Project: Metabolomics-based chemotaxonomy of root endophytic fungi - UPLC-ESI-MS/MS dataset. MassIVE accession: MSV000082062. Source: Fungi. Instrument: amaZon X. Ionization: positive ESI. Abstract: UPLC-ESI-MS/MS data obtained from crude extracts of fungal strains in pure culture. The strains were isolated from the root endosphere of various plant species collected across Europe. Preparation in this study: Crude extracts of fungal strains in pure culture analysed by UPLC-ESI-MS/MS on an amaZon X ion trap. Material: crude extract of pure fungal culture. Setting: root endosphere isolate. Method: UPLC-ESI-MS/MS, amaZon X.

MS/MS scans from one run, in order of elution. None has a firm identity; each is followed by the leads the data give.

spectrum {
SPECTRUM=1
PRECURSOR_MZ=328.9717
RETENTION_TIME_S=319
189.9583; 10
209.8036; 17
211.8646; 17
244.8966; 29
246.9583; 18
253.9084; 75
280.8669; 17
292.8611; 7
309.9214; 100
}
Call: Likely inorganic or metal-containing ion.

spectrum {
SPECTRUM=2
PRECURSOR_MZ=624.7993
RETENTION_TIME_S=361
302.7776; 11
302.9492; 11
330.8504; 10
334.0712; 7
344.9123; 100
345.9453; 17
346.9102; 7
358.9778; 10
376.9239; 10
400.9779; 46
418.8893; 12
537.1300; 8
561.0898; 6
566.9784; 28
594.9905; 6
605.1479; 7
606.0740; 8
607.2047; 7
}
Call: Likely inorganic or metal-containing ion.

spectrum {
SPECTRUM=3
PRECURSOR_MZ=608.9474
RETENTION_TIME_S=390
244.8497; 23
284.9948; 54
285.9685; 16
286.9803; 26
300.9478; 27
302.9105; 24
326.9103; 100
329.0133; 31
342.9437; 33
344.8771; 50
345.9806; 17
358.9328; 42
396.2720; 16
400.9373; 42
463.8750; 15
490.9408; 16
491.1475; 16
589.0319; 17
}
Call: Likely inorganic or metal-containing ion.

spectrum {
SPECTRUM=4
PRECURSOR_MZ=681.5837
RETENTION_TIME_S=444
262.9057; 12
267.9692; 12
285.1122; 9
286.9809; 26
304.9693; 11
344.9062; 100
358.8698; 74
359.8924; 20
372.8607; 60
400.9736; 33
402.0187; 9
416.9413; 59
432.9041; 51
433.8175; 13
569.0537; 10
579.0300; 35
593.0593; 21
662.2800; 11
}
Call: Likely inorganic or metal-containing ion.

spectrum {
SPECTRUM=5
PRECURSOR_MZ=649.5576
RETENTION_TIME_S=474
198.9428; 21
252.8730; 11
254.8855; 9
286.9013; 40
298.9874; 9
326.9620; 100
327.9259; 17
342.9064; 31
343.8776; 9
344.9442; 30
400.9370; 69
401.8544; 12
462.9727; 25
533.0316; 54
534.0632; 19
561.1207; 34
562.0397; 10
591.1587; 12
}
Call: Likely inorganic or metal-containing ion.

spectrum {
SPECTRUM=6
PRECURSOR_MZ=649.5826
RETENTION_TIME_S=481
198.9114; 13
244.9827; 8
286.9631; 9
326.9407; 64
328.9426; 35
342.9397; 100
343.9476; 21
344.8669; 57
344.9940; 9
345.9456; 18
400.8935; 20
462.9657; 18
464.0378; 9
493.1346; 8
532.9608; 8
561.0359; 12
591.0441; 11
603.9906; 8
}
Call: Likely inorganic or metal-containing ion.

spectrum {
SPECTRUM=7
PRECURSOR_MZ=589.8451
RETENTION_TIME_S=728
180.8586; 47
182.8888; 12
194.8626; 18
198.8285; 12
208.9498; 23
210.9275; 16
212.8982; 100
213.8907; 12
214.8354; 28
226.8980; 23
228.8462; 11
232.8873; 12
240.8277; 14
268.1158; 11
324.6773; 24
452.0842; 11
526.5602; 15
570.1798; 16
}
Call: Likely inorganic or metal-containing ion.

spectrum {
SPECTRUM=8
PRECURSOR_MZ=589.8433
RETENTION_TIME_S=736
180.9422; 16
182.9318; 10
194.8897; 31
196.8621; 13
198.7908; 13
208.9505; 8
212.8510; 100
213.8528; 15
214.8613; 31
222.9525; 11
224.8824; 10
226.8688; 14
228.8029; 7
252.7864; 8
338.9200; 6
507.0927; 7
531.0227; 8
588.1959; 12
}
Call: Likely inorganic or metal-containing ion.
